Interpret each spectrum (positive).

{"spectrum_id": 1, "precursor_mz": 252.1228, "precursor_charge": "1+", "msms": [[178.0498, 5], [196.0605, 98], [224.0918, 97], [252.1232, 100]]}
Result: Likely CCOC(=O)c1cc(C(=O)OCC)c(C)nc1C (C13H17NO4, [M+H]+). Class: Pyridines and derivatives. Retention time: 9.0 min.
Annotated peaks: 252.1232: precursor | 224.0918: C11H14NO4+ (C2H4 lost) | 196.0605: C9H10NO4+ (C4H8 lost) | 178.0498: C9H8NO3+ (C4H10O lost)
Chance of each structure for C13H17NO4 [M+H]+: CCOC(=O)c1cc(C(=O)OCC)c(C)nc1C, p=73% | diethyl 2-ethylpyridine-3,5-dicarboxylate, CCOC(=O)c1cnc(CC)c(C(=O)OCC)c1, p=8% | not listed, p=19%

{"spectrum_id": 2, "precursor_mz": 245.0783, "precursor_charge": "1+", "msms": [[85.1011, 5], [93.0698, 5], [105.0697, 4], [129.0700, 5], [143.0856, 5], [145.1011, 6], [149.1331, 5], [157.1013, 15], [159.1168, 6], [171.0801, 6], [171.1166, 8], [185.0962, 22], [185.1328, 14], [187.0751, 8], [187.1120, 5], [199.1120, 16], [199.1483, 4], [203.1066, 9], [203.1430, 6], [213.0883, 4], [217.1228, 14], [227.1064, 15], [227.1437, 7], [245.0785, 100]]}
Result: Best ion formula, uncertain: C12H14NaO4+. Retention time: 9.0 min.

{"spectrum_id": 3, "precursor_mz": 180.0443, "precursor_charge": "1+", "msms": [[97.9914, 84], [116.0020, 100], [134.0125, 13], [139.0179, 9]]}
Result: Probably not a sample metabolite as such: calcium adduct ion, CaC6H10N3O+. Retention time: 9.1 min.

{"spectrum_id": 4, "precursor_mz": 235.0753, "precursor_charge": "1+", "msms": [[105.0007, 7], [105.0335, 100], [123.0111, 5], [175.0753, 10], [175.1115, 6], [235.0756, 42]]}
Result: Best ion formula, uncertain: C16H11O2+. Retention time: 9.1 min.
Annotated peaks: 235.0756: precursor | 105.0335: C7H5O+

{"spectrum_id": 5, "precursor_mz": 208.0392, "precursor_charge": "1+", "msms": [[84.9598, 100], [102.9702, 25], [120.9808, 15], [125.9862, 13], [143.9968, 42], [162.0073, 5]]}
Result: Probably not a sample metabolite as such: calcium adduct ion, CaC7H10N3O2+. Retention time: 9.1 min.

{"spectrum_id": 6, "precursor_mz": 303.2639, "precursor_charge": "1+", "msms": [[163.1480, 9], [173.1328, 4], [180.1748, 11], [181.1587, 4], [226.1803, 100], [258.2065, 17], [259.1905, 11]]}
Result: Best ion formula, uncertain: C16H35N2O3+. Retention time: 9.1 min.
Annotated peaks: 258.2065: C14H28NO3+ (C2H7N lost) | 226.1803: C13H24NO2+ (C3H11NO lost) | 163.1480: C12H19+

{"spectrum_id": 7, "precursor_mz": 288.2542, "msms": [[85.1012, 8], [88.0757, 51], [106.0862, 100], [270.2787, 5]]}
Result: Tentatively Lauryl diethanolamide, CCCCCCCCCCCC(=O)N(CCO)CCO or a related isomer (C16H33NO3, [M+H]+). Retention time: 9.2 min.
Annotated peaks: 106.0862: C4H12NO2+ | 88.0757: C4H10NO+ | 85.1012: C6H13+
Chance of each structure for C16H33NO3 [M+H]+: Lauryl diethanolamide, CCCCCCCCCCCC(=O)N(CCO)CCO, p=62% | not listed, p=38%

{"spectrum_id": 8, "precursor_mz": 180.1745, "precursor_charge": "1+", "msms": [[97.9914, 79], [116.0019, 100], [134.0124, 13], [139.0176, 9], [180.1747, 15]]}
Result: The ion is C12H22N+. This scan alone may not settle the call. Much of the strong signal is not assigned to this ion. Retention time: 9.2 min.

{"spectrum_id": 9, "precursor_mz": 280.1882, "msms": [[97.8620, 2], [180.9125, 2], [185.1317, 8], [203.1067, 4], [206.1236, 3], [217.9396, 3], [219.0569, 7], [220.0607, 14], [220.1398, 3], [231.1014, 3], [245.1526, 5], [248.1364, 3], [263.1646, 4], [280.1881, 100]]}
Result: The ion is C14H27NNaO3+. Another ion of the same compound would help confirm this. Retention time: 9.2 min.

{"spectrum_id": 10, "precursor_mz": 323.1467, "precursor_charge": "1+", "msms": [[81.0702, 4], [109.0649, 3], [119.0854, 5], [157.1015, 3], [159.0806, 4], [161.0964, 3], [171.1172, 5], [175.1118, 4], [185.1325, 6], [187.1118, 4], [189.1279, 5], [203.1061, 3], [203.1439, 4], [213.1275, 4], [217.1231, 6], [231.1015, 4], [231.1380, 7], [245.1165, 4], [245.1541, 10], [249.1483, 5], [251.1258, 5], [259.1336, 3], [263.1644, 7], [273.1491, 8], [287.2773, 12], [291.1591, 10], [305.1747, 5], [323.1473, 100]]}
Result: C15H24NaO6+; most likely C15H24O6 as [M+Na]+. No structure assigned. This scan alone may not settle the call. Retention time: 9.2 min.
Annotated peaks: 323.1473: precursor | 251.1258: C12H20NaO4+ (C3H4O2 lost) | 249.1483: C15H21O3+ (H3NaO3 lost) | 245.1165: C15H17O3+ (H7NaO3 lost) | 231.1380: C15H19O2+ (H5NaO4 lost) | 231.1015: C14H15O3+ (CH9NaO3 lost) | 217.1231: C14H17O2+ | 203.1439: C14H19O+ | 203.1061: C13H15O2+ | 189.1279: C13H17O+ | 187.1118: C13H15O+ | 185.1325: C14H17+ | 175.1118: C12H15O+ | 171.1172: C13H15+ | 161.0964: C11H13O+ | 159.0806: C11H11O+ | 157.1015: C12H13+ | 119.0854: C9H11+ | 109.0649: C7H9O+ | 81.0702: C6H9+

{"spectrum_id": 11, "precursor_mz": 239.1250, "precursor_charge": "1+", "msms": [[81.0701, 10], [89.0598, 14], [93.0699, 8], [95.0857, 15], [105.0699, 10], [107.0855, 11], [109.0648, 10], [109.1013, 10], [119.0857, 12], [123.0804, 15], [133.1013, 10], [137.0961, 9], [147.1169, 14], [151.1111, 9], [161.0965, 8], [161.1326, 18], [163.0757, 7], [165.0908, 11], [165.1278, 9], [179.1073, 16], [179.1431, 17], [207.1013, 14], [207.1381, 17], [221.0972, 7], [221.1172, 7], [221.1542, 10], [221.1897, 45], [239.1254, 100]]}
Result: C11H20NaO4+; most likely C11H20O4 as [M+Na]+. No structure assigned. This scan alone may not settle the call. Retention time: 9.3 min.
Annotated peaks: 239.1254: precursor | 179.1073: C11H15O2+ (H5NaO2 lost) | 165.1278: C11H17O+ (H3NaO3 lost) | 165.0908: C10H13O2+ (CH7NaO2 lost) | 161.0965: C11H13O+ (H7NaO3 lost) | 151.1111: C10H15O+ (CH5NaO3 lost) | 147.1169: C11H15+ (H5NaO4 lost) | 137.0961: C9H13O+ | 133.1013: C10H13+ | 123.0804: C8H11O+ | 119.0857: C9H11+ | 109.1013: C8H13+ | 109.0648: C7H9O+ | 107.0855: C8H11+ | 105.0699: C8H9+ | 95.0857: C7H11+ | 93.0699: C7H9+ | 89.0598: C4H9O2+ | 81.0701: C6H9+

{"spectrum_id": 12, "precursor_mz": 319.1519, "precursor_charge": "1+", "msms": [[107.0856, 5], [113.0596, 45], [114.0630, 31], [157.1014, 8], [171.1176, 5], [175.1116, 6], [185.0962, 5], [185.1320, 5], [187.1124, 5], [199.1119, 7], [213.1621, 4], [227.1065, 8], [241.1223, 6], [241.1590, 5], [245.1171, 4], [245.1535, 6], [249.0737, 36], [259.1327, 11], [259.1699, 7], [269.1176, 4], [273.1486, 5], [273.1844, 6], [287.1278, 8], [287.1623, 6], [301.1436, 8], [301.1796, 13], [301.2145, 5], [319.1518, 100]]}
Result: Best ion formula, uncertain: C16H24NaO5+. This scan alone may not settle the call. Retention time: 9.3 min.
Annotated peaks: 319.1518: precursor | 259.1327: C16H19O3+ (H5NaO2 lost) | 249.0737: C11H14NaO5+ (C5H10 lost) | 245.1535: C16H21O2+ (H3NaO3 lost) | 245.1171: C15H17O3+ (CH7NaO2 lost) | 241.1223: C16H17O2+ (H7NaO3 lost) | 227.1065: C15H15O2+ (CH9NaO3 lost) | 199.1119: C14H15O+ | 187.1124: C13H15O+ | 185.1320: C14H17+ | 185.0962: C13H13O+ | 175.1116: C12H15O+ | 171.1176: C13H15+ | 157.1014: C12H13+ | 113.0596: C6H9O2+ | 107.0856: C8H11+

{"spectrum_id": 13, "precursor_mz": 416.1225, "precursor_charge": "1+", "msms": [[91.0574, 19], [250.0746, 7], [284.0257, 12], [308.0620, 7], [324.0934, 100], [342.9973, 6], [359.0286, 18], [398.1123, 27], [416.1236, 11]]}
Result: Neutral losses: H2O to 398.1123. Ranked ion formulas (unconfirmed): C14H26NO11S+, score 0.19. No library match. Retention time: 9.3 min.

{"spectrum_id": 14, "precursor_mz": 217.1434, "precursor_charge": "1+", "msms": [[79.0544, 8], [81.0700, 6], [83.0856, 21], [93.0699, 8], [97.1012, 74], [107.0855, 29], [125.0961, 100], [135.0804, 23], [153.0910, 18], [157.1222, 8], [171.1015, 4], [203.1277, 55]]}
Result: Likely Dimethyl azelate, COC(=O)CCCCCCCC(=O)OC (C11H20O4, [M+H]+). Retention time: 9.3 min.
Annotated peaks: 203.1277: C10H19O4+ (CH2 lost) | 171.1015: C9H15O3+ (C2H6O lost) | 157.1222: C9H17O2+ (piece *CCCCCCCC(=O)OC) | 153.0910: C9H13O2+ (C2H8O2 lost) | 135.0804: C9H11O+ (C2H10O3 lost) | 125.0961: C8H13O+ (C3H8O3 lost) | 107.0855: C8H11+ | 97.1012: C7H13+ | 93.0699: C7H9+ | 83.0856: C6H11+ | 81.0700: C6H9+ | 79.0544: C6H7+
Chance of each structure for C11H20O4 [M+H]+: Dimethyl azelate, COC(=O)CCCCCCCC(=O)OC, p=71% | 10-Methoxy-10-oxodecanoic acid, COC(=O)CCCCCCCCC(=O)O, p=4% | not listed, p=25%

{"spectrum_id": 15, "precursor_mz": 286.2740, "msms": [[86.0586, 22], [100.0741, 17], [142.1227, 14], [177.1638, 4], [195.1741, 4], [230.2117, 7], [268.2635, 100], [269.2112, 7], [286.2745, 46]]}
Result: The ion is C17H36NO2+. This scan alone may not settle the call. Retention time: 9.3 min.
Annotated peaks: 286.2745: precursor | 268.2635: C17H34NO+ (H2O lost) | 230.2117: C13H28NO2+ (C4H8 lost) | 142.1227: C8H16NO+

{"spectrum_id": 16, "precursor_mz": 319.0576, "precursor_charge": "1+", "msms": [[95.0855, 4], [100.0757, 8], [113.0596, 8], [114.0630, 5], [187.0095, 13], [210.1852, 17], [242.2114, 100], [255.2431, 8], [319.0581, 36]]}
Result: Low-mass fragments fit 113.0596 C6H9O2+, 100.0757 C5H10NO+. Formula: undetermined. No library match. Retention time: 9.4 min.

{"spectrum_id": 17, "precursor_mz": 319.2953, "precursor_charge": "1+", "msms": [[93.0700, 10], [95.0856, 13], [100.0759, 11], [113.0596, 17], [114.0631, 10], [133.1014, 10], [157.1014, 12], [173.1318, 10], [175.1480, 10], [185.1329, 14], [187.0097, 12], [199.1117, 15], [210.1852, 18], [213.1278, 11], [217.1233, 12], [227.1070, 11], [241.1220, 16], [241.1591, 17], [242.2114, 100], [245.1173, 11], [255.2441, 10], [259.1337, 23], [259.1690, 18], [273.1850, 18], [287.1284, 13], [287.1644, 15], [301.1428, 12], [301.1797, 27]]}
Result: Best ion formula, uncertain: C17H39N2O3+. Another ion of the same compound would help confirm this. Retention time: 9.4 min.

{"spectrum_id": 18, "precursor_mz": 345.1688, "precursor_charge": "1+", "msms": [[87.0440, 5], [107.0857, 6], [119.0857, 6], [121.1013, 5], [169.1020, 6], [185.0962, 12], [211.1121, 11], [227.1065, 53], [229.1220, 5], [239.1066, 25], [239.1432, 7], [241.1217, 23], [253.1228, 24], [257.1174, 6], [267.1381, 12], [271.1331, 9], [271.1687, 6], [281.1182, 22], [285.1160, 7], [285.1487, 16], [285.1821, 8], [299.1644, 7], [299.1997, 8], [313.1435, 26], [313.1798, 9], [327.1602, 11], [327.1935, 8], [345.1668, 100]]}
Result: Neutral losses: CH4O to 313.1435, CH2O2 to 299.1644, C2H4O2 to 285.1487, C2H2O3 to 271.1687. Ranked ion formulas (unconfirmed): C20H25O5+, score 0.90. If C20H25O5+: assigned ions: 327.1602 C20H23O4+, 313.1435 C19H21O4+, 299.1644 C19H23O3+, 285.1487 C18H21O3+, 281.1182 C18H17O3+, 271.1687 C18H23O2+, 271.1331 C17H19O3+, 267.1381 C18H19O2+, 257.1174 C16H17O3+, 253.1228 C17H17O2+, 241.1217 C16H17O2+, 239.1432 C17H19O+, 239.1066 C16H15O2+, 229.1220 C15H17O2+, 227.1065 C15H15O2+, 211.1121 C15H15O+, 185.0962 C13H13O+, 169.1020 C13H13+, 121.1013 C9H13+, 119.0857 C9H11+, 107.0857 C8H11+, 87.0440 C4H7O2+. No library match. Retention time: 9.5 min.

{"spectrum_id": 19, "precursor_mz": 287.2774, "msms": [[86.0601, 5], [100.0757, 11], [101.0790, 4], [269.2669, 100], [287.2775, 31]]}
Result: The ion is C17H36NO2+. What was isolated is the M+1 isotope of that ion. Retention time: 9.5 min.

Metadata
Source given for the study: environmental samples
MS platform: Q Exactive
Sample: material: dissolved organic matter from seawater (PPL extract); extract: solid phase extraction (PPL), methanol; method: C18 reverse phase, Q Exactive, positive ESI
Dataset: Lab ETNP 2017 and 2018
